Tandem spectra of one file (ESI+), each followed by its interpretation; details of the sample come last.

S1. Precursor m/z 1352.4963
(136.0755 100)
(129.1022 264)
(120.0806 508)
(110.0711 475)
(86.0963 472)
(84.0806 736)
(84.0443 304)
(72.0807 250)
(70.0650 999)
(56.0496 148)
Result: Low-mass fragments fit 136.0755 C8H10NO+, 129.1022 C6H13N2O+, 120.0806 C8H10N+, 110.0711 C5H8N3+, 86.0963 C5H12N+, 84.0806 C5H10N+, 84.0443 C4H6NO+, 72.0807 C4H10N+, 70.0650 C4H8N+, 56.0496 C3H6N+. No confident formula. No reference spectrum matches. Retention time: 5.5 min.

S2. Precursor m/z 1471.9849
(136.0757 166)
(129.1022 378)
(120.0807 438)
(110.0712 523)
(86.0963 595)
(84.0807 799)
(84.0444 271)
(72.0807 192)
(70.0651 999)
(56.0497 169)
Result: Low-mass fragments fit 136.0757 C8H10NO+, 129.1022 C6H13N2O+, 120.0807 C8H10N+, 110.0712 C5H8N3+, 86.0963 C5H12N+, 84.0807 C5H10N+, 84.0444 C4H6NO+, 72.0807 C4H10N+, 70.0651 C4H8N+, 56.0497 C3H6N+. No confident formula. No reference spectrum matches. Retention time: 5.5 min.

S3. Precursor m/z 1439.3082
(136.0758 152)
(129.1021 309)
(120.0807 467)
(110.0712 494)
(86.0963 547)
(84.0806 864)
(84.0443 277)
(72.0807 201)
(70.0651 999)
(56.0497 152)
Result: Low-mass fragments fit 136.0758 C8H10NO+, 129.1021 C6H13N2O+, 120.0807 C8H10N+, 110.0712 C5H8N3+, 86.0963 C5H12N+, 84.0806 C5H10N+, 84.0443 C4H6NO+, 72.0807 C4H10N+, 70.0651 C4H8N+, 56.0497 C3H6N+. No confident formula. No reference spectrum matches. Retention time: 5.5 min.

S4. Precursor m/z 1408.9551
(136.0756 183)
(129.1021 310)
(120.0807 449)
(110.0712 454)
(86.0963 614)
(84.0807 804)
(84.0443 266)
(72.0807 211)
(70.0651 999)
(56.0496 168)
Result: Low-mass fragments fit 136.0756 C8H10NO+, 129.1021 C6H13N2O+, 120.0807 C8H10N+, 110.0712 C5H8N3+, 86.0963 C5H12N+, 84.0807 C5H10N+, 84.0443 C4H6NO+, 72.0807 C4H10N+, 70.0651 C4H8N+, 56.0496 C3H6N+. No confident formula. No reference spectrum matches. Retention time: 5.5 min.

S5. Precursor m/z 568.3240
(568.3227 312) (precursor)
(550.3156 58)
(184.0731 886)
(124.9997 250) (C2H6O4P+)
(104.1068 999) (C5H14NO+)
(91.0624 70)
(86.0963 534) (C5H12N+)
(71.0731 63)
(60.0809 142) (C3H10N+)
Result: A weak lead: PC 18:1;O2, C26H50NO10P, [M+H]+. Retention time: 5.5 min.

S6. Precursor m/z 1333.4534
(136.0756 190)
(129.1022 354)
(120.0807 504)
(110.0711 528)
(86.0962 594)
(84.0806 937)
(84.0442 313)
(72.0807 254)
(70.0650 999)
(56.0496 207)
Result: Low-mass fragments fit 136.0756 C8H10NO+, 129.1022 C6H13N2O+, 120.0807 C8H10N+, 110.0711 C5H8N3+, 86.0962 C5H12N+, 84.0806 C5H10N+, 84.0442 C4H6NO+, 72.0807 C4H10N+, 70.0650 C4H8N+, 56.0496 C3H6N+. No confident formula. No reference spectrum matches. Retention time: 5.5 min.

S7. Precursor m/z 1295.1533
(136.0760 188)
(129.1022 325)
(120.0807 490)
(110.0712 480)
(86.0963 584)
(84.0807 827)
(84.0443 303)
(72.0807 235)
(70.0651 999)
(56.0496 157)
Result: Low-mass fragments fit 136.0760 C8H10NO+, 129.1022 C6H13N2O+, 120.0807 C8H10N+, 110.0712 C5H8N3+, 86.0963 C5H12N+, 84.0807 C5H10N+, 84.0443 C4H6NO+, 72.0807 C4H10N+, 70.0651 C4H8N+, 56.0496 C3H6N+. No confident formula. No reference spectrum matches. Retention time: 5.5 min.

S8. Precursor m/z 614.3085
(614.3077 318) (precursor)
(596.2969 60) (C28H48NNaO9P+ (loss of H2O))
(184.0732 895)
(124.9997 283)
(104.1068 999) (C5H14NO+)
(98.9840 46)
(86.0963 537) (C5H12N+)
(71.0729 72)
(60.0809 153) (C3H10N+)
Result: Ion C28H50NNaO10P+, likely [M+Na]+ of C28H50NO10P; structure open. Another ion of the same compound would help confirm this. Retention time: 5.6 min.

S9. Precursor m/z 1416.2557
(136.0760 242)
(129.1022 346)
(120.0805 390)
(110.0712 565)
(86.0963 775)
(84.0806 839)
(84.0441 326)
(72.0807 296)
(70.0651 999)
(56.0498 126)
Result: Low-mass fragments fit 136.0760 C8H10NO+, 129.1022 C6H13N2O+, 120.0805 C8H10N+, 110.0712 C5H8N3+, 86.0963 C5H12N+, 84.0806 C5H10N+, 84.0441 C4H6NO+, 72.0807 C4H10N+, 70.0651 C4H8N+, 56.0498 C3H6N+. No confident formula. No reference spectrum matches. Retention time: 5.6 min.

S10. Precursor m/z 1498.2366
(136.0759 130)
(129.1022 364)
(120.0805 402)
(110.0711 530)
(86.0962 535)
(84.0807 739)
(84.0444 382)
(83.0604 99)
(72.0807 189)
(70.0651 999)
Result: Low-mass fragments fit 136.0759 C8H10NO+, 129.1022 C6H13N2O+, 120.0805 C8H10N+, 110.0711 C5H8N3+, 86.0962 C5H12N+, 84.0807 C5H10N+, 84.0444 C4H6NO+, 83.0604 C4H7N2+, 72.0807 C4H10N+, 70.0651 C4H8N+. No confident formula. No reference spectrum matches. Retention time: 5.6 min.

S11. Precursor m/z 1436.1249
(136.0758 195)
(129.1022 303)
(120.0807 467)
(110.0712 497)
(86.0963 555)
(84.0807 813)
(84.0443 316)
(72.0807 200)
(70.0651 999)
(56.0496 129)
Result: Low-mass fragments fit 136.0758 C8H10NO+, 129.1022 C6H13N2O+, 120.0807 C8H10N+, 110.0712 C5H8N3+, 86.0963 C5H12N+, 84.0807 C5H10N+, 84.0443 C4H6NO+, 72.0807 C4H10N+, 70.0651 C4H8N+, 56.0496 C3H6N+. No confident formula. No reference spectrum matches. Retention time: 5.6 min.

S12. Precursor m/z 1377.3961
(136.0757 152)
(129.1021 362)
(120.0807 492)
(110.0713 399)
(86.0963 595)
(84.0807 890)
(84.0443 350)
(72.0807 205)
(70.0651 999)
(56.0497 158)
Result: Low-mass fragments fit 136.0757 C8H10NO+, 129.1021 C6H13N2O+, 120.0807 C8H10N+, 110.0713 C5H8N3+, 86.0963 C5H12N+, 84.0807 C5H10N+, 84.0443 C4H6NO+, 72.0807 C4H10N+, 70.0651 C4H8N+, 56.0497 C3H6N+. No confident formula. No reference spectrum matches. Retention time: 5.6 min.

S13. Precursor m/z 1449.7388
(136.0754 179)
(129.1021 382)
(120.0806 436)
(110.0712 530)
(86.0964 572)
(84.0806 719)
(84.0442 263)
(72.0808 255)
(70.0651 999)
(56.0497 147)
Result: Low-mass fragments fit 136.0754 C8H10NO+, 129.1021 C6H13N2O+, 120.0806 C8H10N+, 110.0712 C5H8N3+, 86.0964 C5H12N+, 84.0806 C5H10N+, 84.0442 C4H6NO+, 72.0808 C4H10N+, 70.0651 C4H8N+, 56.0497 C3H6N+. No confident formula. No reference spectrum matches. Retention time: 5.6 min.

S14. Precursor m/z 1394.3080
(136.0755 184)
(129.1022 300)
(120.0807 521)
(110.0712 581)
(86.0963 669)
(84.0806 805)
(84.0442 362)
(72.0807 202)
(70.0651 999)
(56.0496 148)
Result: Low-mass fragments fit 136.0755 C8H10NO+, 129.1022 C6H13N2O+, 120.0807 C8H10N+, 110.0712 C5H8N3+, 86.0963 C5H12N+, 84.0806 C5H10N+, 84.0442 C4H6NO+, 72.0807 C4H10N+, 70.0651 C4H8N+, 56.0496 C3H6N+. No confident formula. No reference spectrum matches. Retention time: 5.6 min.

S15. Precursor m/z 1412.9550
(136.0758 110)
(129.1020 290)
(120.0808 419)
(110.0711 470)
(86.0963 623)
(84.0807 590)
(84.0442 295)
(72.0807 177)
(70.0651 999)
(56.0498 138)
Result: Low-mass fragments fit 136.0758 C8H10NO+, 129.1020 C6H13N2O+, 120.0808 C8H10N+, 110.0711 C5H8N3+, 86.0963 C5H12N+, 84.0807 C5H10N+, 84.0442 C4H6NO+, 72.0807 C4H10N+, 70.0651 C4H8N+, 56.0498 C3H6N+. No confident formula. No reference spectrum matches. Retention time: 5.6 min.

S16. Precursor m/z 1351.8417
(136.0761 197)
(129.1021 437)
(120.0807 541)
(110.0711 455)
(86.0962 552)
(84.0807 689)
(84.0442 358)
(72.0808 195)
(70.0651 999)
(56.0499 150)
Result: Low-mass fragments fit 136.0761 C8H10NO+, 129.1021 C6H13N2O+, 120.0807 C8H10N+, 110.0711 C5H8N3+, 86.0962 C5H12N+, 84.0807 C5H10N+, 84.0442 C4H6NO+, 72.0808 C4H10N+, 70.0651 C4H8N+, 56.0499 C3H6N+. No confident formula. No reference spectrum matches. Retention time: 5.6 min.

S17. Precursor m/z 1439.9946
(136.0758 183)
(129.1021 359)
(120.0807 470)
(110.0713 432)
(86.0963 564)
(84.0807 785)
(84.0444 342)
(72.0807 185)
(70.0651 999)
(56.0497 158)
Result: Low-mass fragments fit 136.0758 C8H10NO+, 129.1021 C6H13N2O+, 120.0807 C8H10N+, 110.0713 C5H8N3+, 86.0963 C5H12N+, 84.0807 C5H10N+, 84.0444 C4H6NO+, 72.0807 C4H10N+, 70.0651 C4H8N+, 56.0497 C3H6N+. No confident formula. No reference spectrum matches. Retention time: 5.6 min.

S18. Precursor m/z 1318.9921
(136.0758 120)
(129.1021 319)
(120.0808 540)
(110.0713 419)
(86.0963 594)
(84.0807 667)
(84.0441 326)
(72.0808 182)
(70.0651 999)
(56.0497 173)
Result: Low-mass fragments fit 136.0758 C8H10NO+, 129.1021 C6H13N2O+, 120.0808 C8H10N+, 110.0713 C5H8N3+, 86.0963 C5H12N+, 84.0807 C5H10N+, 84.0441 C4H6NO+, 72.0808 C4H10N+, 70.0651 C4H8N+, 56.0497 C3H6N+. No confident formula. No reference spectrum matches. Retention time: 5.6 min.

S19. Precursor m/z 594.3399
(594.3391 192) (precursor)
(576.3287 87) (C28H51NO9P+ (loss of H2O))
(558.3155 50)
(356.1454 62) (C13H27NO8P+)
(184.0731 999)
(124.9997 282) (C2H6O4P+)
(104.1069 899) (C5H14NO+)
(86.0963 532) (C5H12N+)
(71.0729 56)
(60.0809 161) (C3H10N+)
Result: Tentative composition C28H53NO10P+. Another ion of the same compound would help confirm this. Retention time: 5.6 min.

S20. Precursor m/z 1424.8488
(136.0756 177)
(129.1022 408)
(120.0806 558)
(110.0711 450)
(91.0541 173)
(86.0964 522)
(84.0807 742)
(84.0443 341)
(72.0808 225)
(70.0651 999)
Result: Low-mass fragments fit 136.0756 C8H10NO+, 129.1022 C6H13N2O+, 120.0806 C8H10N+, 110.0711 C5H8N3+, 91.0541 C7H7+, 86.0964 C5H12N+, 84.0807 C5H10N+, 84.0443 C4H6NO+, 72.0808 C4H10N+, 70.0651 C4H8N+. No confident formula. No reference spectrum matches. Retention time: 5.7 min.

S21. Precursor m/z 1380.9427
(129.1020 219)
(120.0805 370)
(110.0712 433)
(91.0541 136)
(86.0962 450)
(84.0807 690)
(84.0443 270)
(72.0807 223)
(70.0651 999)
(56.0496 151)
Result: Low-mass fragments fit 129.1020 C6H13N2O+, 120.0805 C8H10N+, 110.0712 C5H8N3+, 91.0541 C7H7+, 86.0962 C5H12N+, 84.0807 C5H10N+, 84.0443 C4H6NO+, 72.0807 C4H10N+, 70.0651 C4H8N+, 56.0496 C3H6N+. No confident formula. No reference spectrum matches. Retention time: 5.7 min.

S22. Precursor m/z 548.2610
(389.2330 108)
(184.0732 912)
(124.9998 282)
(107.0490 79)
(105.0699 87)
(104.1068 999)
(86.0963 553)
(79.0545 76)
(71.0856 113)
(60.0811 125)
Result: Tentative formulas, best first: C25H43NO10P+, score 0.74. Under C25H43NO10P+: assigned ions: 389.2330 C23H33O5+, 124.9998 C2H6O4P+, 107.0490 C7H7O+, 105.0699 C8H9+, 104.1068 C5H14NO+, 86.0963 C5H12N+, 79.0545 C6H7+, 71.0856 C5H11+, 60.0811 C3H10N+. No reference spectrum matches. Retention time: 5.7 min.

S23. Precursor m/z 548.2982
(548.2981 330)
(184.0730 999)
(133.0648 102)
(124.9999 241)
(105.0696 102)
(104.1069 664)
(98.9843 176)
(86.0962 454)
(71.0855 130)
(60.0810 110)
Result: Low-mass fragments fit 105.0696 C8H9+, 104.1069 C5H14NO+, 86.0962 C5H12N+, 71.0855 C5H11+, 60.0810 C3H10N+. Tentative formulas, best first: C26H47NO9P+, score 0.50. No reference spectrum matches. Retention time: 5.7 min.

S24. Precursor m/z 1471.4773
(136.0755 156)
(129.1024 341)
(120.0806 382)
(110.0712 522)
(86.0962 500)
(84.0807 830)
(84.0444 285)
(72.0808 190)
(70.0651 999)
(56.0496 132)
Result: Low-mass fragments fit 136.0755 C8H10NO+, 129.1024 C6H13N2O+, 120.0806 C8H10N+, 110.0712 C5H8N3+, 86.0962 C5H12N+, 84.0807 C5H10N+, 84.0444 C4H6NO+, 72.0808 C4H10N+, 70.0651 C4H8N+, 56.0496 C3H6N+. No confident formula. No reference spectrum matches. Retention time: 5.7 min.

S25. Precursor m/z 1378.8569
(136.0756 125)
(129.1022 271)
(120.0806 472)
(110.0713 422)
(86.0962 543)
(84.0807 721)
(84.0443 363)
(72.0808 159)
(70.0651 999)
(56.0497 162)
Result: Low-mass fragments fit 136.0756 C8H10NO+, 129.1022 C6H13N2O+, 120.0806 C8H10N+, 110.0713 C5H8N3+, 86.0962 C5H12N+, 84.0807 C5H10N+, 84.0443 C4H6NO+, 72.0808 C4H10N+, 70.0651 C4H8N+, 56.0497 C3H6N+. No confident formula. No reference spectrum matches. Retention time: 5.7 min.

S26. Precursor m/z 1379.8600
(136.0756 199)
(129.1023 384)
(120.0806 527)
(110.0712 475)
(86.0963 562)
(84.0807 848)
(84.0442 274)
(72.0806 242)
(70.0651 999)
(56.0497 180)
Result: Low-mass fragments fit 136.0756 C8H10NO+, 129.1023 C6H13N2O+, 120.0806 C8H10N+, 110.0712 C5H8N3+, 86.0963 C5H12N+, 84.0807 C5H10N+, 84.0442 C4H6NO+, 72.0806 C4H10N+, 70.0651 C4H8N+, 56.0497 C3H6N+. No confident formula. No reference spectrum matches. Retention time: 5.7 min.

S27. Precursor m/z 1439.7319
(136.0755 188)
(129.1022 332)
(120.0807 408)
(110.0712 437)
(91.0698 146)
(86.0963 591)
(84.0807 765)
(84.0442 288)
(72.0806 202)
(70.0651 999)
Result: Low-mass fragments fit 136.0755 C8H10NO+, 129.1022 C6H13N2O+, 120.0807 C8H10N+, 110.0712 C5H8N3+, 86.0963 C5H12N+, 84.0807 C5H10N+, 84.0442 C4H6NO+, 72.0806 C4H10N+, 70.0651 C4H8N+. No confident formula. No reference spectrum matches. Retention time: 5.7 min.

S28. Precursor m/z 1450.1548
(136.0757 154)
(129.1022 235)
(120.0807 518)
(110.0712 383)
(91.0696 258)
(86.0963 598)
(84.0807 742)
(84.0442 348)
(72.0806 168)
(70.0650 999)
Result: Low-mass fragments fit 136.0757 C8H10NO+, 129.1022 C6H13N2O+, 120.0807 C8H10N+, 110.0712 C5H8N3+, 86.0963 C5H12N+, 84.0807 C5H10N+, 84.0442 C4H6NO+, 72.0806 C4H10N+, 70.0650 C4H8N+. No confident formula. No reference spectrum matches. Retention time: 5.7 min.

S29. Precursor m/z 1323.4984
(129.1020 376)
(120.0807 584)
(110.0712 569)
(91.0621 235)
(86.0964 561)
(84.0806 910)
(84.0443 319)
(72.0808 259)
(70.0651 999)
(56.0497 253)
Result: Low-mass fragments fit 129.1020 C6H13N2O+, 120.0807 C8H10N+, 110.0712 C5H8N3+, 86.0964 C5H12N+, 84.0806 C5H10N+, 84.0443 C4H6NO+, 72.0808 C4H10N+, 70.0651 C4H8N+, 56.0497 C3H6N+. No confident formula. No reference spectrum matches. Retention time: 5.7 min.

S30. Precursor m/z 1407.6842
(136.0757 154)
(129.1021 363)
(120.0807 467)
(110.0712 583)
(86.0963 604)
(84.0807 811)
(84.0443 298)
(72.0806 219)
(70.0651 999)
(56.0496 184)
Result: Low-mass fragments fit 136.0757 C8H10NO+, 129.1021 C6H13N2O+, 120.0807 C8H10N+, 110.0712 C5H8N3+, 86.0963 C5H12N+, 84.0807 C5H10N+, 84.0443 C4H6NO+, 72.0806 C4H10N+, 70.0651 C4H8N+, 56.0496 C3H6N+. No confident formula. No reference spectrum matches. Retention time: 5.8 min.

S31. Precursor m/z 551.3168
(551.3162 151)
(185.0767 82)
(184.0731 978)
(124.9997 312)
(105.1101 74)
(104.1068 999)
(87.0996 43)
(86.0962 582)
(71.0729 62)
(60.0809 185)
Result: Tentative composition C26H49NO9P+. The selected precursor is its M+1 isotope peak. Retention time: 5.8 min.

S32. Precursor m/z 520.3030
(502.2922 396) (C25H45NO7P+ (loss of H2O))
(484.2837 50)
(184.0732 912)
(124.9998 274) (C2H6O4P+)
(104.1069 999) (C5H14NO+)
(86.0963 580) (C5H12N+)
(71.0730 74)
(60.0809 190) (C3H10N+)
Result: A weak lead: LPC 17:3;O, C25H46NO8P, [M+H]+. Retention time: 5.8 min.

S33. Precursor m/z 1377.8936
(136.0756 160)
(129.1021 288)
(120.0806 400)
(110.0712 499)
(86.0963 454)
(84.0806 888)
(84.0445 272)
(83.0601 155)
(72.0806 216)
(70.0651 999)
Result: Low-mass fragments fit 136.0756 C8H10NO+, 129.1021 C6H13N2O+, 120.0806 C8H10N+, 110.0712 C5H8N3+, 86.0963 C5H12N+, 84.0806 C5H10N+, 84.0445 C4H6NO+, 83.0601 C4H7N2+, 72.0806 C4H10N+, 70.0651 C4H8N+. No confident formula. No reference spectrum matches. Retention time: 5.8 min.

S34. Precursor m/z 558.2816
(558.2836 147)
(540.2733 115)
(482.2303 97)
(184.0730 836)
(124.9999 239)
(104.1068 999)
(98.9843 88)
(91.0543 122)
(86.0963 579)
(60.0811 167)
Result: Tentative formulas, best first: C27H45NO9P+, score 0.81. The first would be C27H44NO9P as [M+H]+. Under C27H45NO9P+: fragment formulas: 540.2733 C27H43NO8P+, 482.2303 C24H37NO7P+, 124.9999 C2H6O4P+, 104.1068 C5H14NO+, 98.9843 H4O4P+, 91.0543 C7H7+, 86.0963 C5H12N+, 60.0811 C3H10N+. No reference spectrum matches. Retention time: 5.8 min.

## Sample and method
Organism: Mus musculus
MS platform: Q Exactive
Preparation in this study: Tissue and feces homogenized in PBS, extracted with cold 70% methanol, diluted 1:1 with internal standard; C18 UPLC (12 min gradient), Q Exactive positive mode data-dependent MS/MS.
Extract: 70% methanol
Material: blood serum
Project: BAAT knockout mouse metabolome
Repository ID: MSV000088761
